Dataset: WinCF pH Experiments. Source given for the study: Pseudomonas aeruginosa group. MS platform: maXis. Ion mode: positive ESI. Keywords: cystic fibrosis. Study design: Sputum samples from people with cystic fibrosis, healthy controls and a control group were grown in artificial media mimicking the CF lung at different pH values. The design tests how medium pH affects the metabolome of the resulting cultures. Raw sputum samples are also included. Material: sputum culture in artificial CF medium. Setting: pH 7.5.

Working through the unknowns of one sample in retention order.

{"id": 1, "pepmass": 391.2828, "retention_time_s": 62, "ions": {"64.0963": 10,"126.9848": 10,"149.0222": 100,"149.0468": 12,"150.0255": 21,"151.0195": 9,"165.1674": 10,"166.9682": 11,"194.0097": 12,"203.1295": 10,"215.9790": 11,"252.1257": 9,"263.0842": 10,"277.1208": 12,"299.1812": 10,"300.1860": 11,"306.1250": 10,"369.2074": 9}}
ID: Best ion formula, uncertain: C24H39O4+. Much of the strong signal is not assigned to this ion.

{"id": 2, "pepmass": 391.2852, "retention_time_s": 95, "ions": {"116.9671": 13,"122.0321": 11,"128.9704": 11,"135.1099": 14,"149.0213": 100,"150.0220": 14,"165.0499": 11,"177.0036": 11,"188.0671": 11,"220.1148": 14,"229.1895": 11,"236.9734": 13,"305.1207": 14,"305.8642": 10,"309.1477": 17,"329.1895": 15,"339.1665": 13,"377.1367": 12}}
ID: Best ion formula, uncertain: C24H39O4+. Much of the strong signal is not assigned to this ion.

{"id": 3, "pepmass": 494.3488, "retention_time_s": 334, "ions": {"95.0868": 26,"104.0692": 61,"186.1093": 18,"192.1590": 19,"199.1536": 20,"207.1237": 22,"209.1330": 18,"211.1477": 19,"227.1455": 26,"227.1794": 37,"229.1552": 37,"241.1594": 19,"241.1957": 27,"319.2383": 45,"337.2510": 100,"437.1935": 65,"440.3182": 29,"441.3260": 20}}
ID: Ion formula C28H48NO6+; adduct and structure open. Much of the strong signal is not assigned to this ion.
